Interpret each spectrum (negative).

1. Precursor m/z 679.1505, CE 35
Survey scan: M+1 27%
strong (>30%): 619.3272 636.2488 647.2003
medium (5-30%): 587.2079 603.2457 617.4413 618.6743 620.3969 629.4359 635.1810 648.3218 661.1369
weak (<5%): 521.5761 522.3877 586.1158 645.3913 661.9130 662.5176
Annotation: Best ion formula, uncertain: C30H31O18-. A better scan would help confirm this. Much of the strong signal is not assigned to this ion. Observed at 49.6 min.

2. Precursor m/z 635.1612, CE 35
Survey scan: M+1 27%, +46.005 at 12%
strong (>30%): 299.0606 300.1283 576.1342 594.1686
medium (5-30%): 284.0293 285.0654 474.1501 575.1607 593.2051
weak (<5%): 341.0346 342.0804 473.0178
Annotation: Ion formula C29H31O16-; adduct and structure open. A better scan would help confirm this. Much of the strong signal is not assigned to this ion. Observed at 49.6 min.

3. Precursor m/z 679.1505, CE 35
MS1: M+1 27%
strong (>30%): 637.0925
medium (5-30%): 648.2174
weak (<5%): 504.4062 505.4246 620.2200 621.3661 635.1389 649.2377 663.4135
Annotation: Best ion formula, uncertain: C30H31O18-. A better scan would help confirm this. Much of the strong signal is not assigned to this ion. Observed at 49.6 min.

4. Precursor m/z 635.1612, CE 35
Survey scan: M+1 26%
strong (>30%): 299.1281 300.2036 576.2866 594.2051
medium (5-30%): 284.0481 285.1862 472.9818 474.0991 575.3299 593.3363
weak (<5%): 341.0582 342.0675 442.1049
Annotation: Best ion formula, uncertain: C29H31O16-. Much of the strong signal is not assigned to this ion. Observed at 49.6 min.

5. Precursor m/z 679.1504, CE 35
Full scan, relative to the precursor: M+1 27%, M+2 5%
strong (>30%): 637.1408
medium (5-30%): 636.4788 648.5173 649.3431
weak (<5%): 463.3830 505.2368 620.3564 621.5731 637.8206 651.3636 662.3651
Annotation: Best ion formula, uncertain: C30H31O18-. Observed at 49.6 min.
Peak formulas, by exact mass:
- 637.1408: C28H29O17- loss of C2H2O

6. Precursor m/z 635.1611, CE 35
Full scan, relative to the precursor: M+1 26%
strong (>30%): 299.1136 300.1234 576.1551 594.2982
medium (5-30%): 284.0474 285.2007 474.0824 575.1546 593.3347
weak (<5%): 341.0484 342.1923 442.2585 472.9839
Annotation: Best ion formula, uncertain: C29H31O16-. A better scan would help confirm this. Observed at 49.7 min.

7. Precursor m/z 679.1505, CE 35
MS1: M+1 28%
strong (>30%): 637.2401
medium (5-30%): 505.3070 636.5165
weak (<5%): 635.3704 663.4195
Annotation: Best ion formula, uncertain: C30H31O18-. A better scan would help confirm this. Much of the strong signal is not assigned to this ion. Observed at 49.7 min.

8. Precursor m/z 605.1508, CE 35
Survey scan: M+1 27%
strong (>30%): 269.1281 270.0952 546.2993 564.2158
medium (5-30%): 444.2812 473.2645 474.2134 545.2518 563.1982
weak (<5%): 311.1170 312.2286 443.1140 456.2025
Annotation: Ion formula C28H29O15-; adduct and structure open. A better scan would help confirm this. Much of the strong signal is not assigned to this ion. Observed at 49.7 min.

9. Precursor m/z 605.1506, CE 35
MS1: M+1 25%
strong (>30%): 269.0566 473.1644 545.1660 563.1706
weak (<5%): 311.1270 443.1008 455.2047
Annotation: Best ion formula, uncertain: C28H29O15-. A better scan would help confirm this. Much of the strong signal is not assigned to this ion. Observed at 49.8 min.

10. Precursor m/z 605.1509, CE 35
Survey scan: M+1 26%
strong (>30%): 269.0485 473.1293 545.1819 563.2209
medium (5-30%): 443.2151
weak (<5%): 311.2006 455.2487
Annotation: Best ion formula, uncertain: C28H29O15-. A better scan would help confirm this. Much of the strong signal is not assigned to this ion. Observed at 49.8 min.

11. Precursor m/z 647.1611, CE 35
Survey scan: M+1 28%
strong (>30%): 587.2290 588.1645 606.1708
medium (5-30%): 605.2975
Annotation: Ion formula C30H31O16-; adduct and structure open. A better scan would help confirm this. Much of the strong signal is not assigned to this ion. Observed at 49.8 min.

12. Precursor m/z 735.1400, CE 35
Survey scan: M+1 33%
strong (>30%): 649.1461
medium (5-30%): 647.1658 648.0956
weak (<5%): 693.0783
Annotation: Tentative formulas, best first: C25H36O23P- 0.33. Observed at 49.9 min.

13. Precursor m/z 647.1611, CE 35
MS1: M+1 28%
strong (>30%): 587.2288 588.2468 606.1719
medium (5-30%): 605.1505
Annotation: Ion formula C30H31O16-; adduct and structure open. A better scan would help confirm this. Much of the strong signal is not assigned to this ion. Observed at 49.9 min.

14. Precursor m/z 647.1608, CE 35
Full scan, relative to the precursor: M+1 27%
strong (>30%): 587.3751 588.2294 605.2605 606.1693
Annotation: Ion formula C30H31O16-; adduct and structure open. A better scan would help confirm this. Much of the strong signal is not assigned to this ion. Observed at 49.9 min.

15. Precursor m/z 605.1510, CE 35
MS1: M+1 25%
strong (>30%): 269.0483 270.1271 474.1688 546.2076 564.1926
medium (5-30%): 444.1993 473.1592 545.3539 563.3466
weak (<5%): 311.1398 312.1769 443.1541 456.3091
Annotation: Best ion formula, uncertain: C28H29O15-. A better scan would help confirm this. Much of the strong signal is not assigned to this ion. Observed at 50.0 min.

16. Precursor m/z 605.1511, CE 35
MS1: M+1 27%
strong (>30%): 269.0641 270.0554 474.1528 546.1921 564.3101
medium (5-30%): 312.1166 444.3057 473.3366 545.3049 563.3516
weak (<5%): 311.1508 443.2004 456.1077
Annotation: Best ion formula, uncertain: C28H29O15-. A better scan would help confirm this. Observed at 50.0 min.

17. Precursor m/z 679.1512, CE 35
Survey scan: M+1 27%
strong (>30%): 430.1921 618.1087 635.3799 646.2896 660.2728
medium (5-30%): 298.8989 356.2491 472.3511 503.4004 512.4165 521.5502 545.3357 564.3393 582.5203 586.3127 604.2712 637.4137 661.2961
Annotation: Best ion formula, uncertain: C30H31O18-. A better scan would help confirm this. Much of the strong signal is not assigned to this ion. Observed at 50.0 min.

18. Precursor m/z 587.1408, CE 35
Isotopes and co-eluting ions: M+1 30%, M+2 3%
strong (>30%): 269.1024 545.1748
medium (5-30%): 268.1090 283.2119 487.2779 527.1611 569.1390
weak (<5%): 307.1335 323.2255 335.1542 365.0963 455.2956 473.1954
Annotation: Best ion formula, uncertain: C28H27O14-. Another ion of the same compound would help confirm this. Observed at 50.0 min.

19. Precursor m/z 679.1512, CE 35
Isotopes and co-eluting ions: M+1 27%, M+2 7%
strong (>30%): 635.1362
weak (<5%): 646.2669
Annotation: Best ion formula, uncertain: C30H31O18-. A better scan would help confirm this. Much of the strong signal is not assigned to this ion. Observed at 50.0 min.

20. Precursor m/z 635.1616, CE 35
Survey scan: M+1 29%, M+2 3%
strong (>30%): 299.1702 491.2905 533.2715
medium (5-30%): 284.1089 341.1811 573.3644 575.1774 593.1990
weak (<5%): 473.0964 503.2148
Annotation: Best ion formula, uncertain: C29H31O16-. A better scan would help confirm this. Observed at 50.1 min.

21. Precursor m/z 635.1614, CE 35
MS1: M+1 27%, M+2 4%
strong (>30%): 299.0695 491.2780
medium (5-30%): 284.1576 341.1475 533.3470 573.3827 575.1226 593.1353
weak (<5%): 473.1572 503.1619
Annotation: Best ion formula, uncertain: C29H31O16-. A better scan would help confirm this. Much of the strong signal is not assigned to this ion. Observed at 50.1 min.

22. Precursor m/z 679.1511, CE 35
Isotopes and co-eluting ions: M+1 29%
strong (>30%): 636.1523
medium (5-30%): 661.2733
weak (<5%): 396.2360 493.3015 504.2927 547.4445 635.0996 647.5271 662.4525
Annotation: Best ion formula, uncertain: C30H31O18-. A better scan would help confirm this. Much of the strong signal is not assigned to this ion. Observed at 50.1 min.

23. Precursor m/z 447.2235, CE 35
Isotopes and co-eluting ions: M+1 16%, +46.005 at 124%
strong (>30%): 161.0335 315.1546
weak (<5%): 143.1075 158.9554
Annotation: Best ion formula, uncertain: C21H35O10-. Another ion of the same compound would help confirm this. Much of the strong signal is not assigned to this ion. Observed at 50.1 min.

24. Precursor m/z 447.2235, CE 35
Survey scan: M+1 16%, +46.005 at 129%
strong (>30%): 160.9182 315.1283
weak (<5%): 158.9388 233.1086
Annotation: Best ion formula, uncertain: C21H35O10-. Another ion of the same compound would help confirm this. Observed at 50.1 min.

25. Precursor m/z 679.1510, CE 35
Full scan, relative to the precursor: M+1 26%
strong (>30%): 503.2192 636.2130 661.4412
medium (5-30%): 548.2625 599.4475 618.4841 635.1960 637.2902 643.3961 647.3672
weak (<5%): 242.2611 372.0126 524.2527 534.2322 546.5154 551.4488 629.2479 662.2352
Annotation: Best ion formula, uncertain: C30H31O18-. Much of the strong signal is not assigned to this ion. Observed at 50.1 min.

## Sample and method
Listed for the study as a whole: Petroselinum crispum, blank sample
Instrument: LTQ-FT (Thermo Fisher Scientific)
Run details: tissue: shoot; treatment: greenhouse grown; organism: Petroselinum crispum; cultivar: Paramount
Data set: LC-MS analysis of parsley
Repository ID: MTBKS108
